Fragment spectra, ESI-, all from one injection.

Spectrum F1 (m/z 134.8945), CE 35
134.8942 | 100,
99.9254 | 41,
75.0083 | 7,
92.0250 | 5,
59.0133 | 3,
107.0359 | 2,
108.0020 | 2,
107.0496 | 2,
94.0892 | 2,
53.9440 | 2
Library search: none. No confident formula. Retention 3.0 min.

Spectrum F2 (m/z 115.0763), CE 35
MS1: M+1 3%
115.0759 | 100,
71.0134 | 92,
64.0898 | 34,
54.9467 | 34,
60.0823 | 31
Composition C6H11O2-; not identified further. This scan alone may not settle the call. Retention 3.0 min.

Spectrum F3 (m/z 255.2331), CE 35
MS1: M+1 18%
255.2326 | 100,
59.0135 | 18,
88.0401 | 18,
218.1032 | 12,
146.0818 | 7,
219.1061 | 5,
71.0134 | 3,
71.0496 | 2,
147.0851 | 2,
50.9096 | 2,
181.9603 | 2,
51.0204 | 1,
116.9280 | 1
Likely formula C16H32O2 ([M-H]-, ion C16H31O2-). Retention 3.0 min.

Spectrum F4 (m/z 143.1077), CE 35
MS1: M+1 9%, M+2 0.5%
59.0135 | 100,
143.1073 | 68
Likely formula C8H16O2 ([M-H]-, ion C8H15O2-). Confidence 0.84. Retention 3.0 min.
Structure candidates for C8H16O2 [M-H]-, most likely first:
- Hexyl acetate, CCCCCCOC(C)=O (25%)
- not listed (75%)
Annotated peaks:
- 59.0135 = C2H3O2- loss of C6H12
- 143.1073 = C8H15O2- (precursor)

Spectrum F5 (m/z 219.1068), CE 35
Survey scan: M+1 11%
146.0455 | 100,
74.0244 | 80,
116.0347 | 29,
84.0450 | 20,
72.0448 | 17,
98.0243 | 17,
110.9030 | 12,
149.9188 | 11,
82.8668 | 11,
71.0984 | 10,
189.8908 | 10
pantothenic acid, CC(C)(CO)C(O)C(=O)NCCC(=O)O; C9H17NO5, [M-H]-. No standard was run. Likely class: Organooxygen compounds. The selected precursor is its M+1 isotope peak. Confidence 0.90. Retention 3.1 min.

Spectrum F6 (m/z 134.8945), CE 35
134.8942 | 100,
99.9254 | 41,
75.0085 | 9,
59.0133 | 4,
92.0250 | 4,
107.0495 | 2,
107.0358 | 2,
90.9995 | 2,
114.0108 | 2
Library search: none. No confident formula. Retention 3.1 min.

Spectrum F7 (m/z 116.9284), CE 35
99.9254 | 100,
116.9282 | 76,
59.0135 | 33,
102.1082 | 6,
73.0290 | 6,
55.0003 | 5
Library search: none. No confident formula. Retention 3.1 min.

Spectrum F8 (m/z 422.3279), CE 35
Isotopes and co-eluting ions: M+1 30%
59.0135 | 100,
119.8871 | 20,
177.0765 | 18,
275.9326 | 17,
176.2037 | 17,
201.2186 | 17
Best ion formula, uncertain: C25H44NO4-. This scan alone may not settle the call. Confidence 0.84. Retention 3.1 min.
Annotated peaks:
- 59.0135 = C2H3O2-

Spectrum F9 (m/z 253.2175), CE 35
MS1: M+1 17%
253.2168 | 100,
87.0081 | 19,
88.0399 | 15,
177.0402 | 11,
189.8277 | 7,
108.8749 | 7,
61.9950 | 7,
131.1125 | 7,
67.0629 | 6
Best ion formula, uncertain: C16H29O2-. Retention 3.1 min.

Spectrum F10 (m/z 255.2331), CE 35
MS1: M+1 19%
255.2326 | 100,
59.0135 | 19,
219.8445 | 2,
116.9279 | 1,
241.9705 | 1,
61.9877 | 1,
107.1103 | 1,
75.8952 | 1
Likely formula C16H32O2 ([M-H]-, ion C16H31O2-). Confidence 0.73. Retention 3.1 min.
Annotated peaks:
- 59.0135 = C2H3O2- loss of C14H28
- 255.2326 = C16H31O2- (precursor)

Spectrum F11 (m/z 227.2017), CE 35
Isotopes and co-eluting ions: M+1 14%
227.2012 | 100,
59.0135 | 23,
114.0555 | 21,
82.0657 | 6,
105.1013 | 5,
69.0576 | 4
Composition C14H27O2-; not identified further. Retention 3.1 min.

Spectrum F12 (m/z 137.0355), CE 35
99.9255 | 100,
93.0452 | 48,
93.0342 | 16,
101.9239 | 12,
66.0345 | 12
Composition C6H5N2O2-; not identified further. This scan alone may not settle the call. The spectrum may be mixed. Retention 3.1 min.

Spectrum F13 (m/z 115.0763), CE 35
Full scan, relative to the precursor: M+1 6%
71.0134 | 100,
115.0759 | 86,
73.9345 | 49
Likely formula C6H12O2 ([M-H]-, ion C6H11O2-). This scan alone may not settle the call. Confidence 0.76. Retention 3.1 min.
Annotated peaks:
- 71.0134 = C3H3O2- loss of C3H8
- 115.0759 = C6H11O2- (precursor)

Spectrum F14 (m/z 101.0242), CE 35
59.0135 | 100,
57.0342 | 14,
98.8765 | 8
Best ion formula, uncertain: C4H5O3-. Confidence 0.86. The spectrum may be mixed. Retention 3.1 min.
Annotated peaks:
- 57.0342 = C3H5O- loss of CO2
- 59.0135 = C2H3O2- loss of C2H2O

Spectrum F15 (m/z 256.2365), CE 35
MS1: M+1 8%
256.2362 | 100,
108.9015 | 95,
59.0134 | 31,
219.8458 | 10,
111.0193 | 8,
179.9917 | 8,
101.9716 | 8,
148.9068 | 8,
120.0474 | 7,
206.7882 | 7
Composition C16H31O2-; not identified further. The selected precursor is its M+1 isotope peak. Retention 3.1 min.

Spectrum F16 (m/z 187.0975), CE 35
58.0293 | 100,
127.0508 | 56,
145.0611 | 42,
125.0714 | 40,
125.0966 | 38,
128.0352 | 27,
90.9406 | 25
Composition C9H15O4-; not identified further. This scan alone may not settle the call. Some main peaks are unassigned, so the spectrum may be mixed. The spectrum may be mixed. Retention 3.1 min.

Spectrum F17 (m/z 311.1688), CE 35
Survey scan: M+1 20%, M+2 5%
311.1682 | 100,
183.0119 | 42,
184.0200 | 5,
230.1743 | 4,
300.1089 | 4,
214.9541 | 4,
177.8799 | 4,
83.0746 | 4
Best ion formula, uncertain: C17H27O3S-. Confidence 0.57. Retention 3.2 min.
Structure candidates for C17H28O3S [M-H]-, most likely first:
- 4-undecylbenzenesulfonic acid, CCCCCCCCCCCc1ccc(S(=O)(=O)O)cc1 (16%)
- 4-undecan-3-ylbenzenesulfonic acid, CCCCCCCCC(CC)c1ccc(S(=O)(=O)O)cc1 (7%)
- C11-LAS, CCCCCCC(CCCC)c1ccc(S(=O)(=O)O)cc1 (6%)
- 4-undecan-2-ylbenzenesulfonic acid, CCCCCCCCCC(C)c1ccc(S(=O)(=O)O)cc1 (3%)
- not listed (68%)
Annotated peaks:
- 183.0119 = C8H7O3S- loss of C9H20
- 184.0200 = C8H8O3S-•
- 311.1682 = C17H27O3S- (precursor)

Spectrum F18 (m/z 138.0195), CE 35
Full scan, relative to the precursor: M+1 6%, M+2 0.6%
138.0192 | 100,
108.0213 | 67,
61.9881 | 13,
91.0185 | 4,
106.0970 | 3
Composition C6H4NO3-; not identified further. Retention 3.2 min.

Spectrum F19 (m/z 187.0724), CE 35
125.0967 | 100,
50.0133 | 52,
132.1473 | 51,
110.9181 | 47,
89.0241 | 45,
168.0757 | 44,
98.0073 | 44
Best ion formula, uncertain: C7H11N2O4-. Some main peaks are unassigned, so the spectrum may be mixed. The spectrum may be mixed. Retention 3.2 min.

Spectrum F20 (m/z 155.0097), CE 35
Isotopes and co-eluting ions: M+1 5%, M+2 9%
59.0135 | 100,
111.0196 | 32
Likely formula C5H4N2O4 ([M-H]-, ion C5H3N2O4-). Confidence 0.89. Retention 3.2 min.
Structure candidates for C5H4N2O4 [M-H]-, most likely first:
- Orotic acid, O=C(O)c1cc(O)nc(O)n1 (15%)
- not listed (85%)
Annotated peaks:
- 59.0135 = C2H3O2- loss of C3N2O2
- 111.0196 = C4H3N2O2- loss of CO2

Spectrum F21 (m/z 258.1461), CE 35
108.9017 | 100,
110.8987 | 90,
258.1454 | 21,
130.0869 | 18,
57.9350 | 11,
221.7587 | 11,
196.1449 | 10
Likely formula C11H21N3O4 ([M-H]-, ion C11H20N3O4-). Some main peaks are unassigned, so the spectrum may be mixed. The spectrum may be mixed. Retention 3.2 min.

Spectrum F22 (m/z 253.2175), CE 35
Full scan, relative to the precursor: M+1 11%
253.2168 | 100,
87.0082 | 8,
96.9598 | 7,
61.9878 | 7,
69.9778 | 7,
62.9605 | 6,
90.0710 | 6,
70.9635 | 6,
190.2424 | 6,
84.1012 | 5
Best ion formula, uncertain: C16H29O2-. Retention 3.2 min.

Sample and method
Organism: Vibrio cholerae
Mass spectrometer: Thermo Fusion Orbitrap
Study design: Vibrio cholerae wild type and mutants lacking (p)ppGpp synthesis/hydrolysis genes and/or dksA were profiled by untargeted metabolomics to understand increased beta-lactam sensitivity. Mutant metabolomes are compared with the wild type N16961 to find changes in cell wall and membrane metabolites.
Strain: N16961 background
Material: bacterial cells
Method: hilic neg
Genotype: wild type
Study: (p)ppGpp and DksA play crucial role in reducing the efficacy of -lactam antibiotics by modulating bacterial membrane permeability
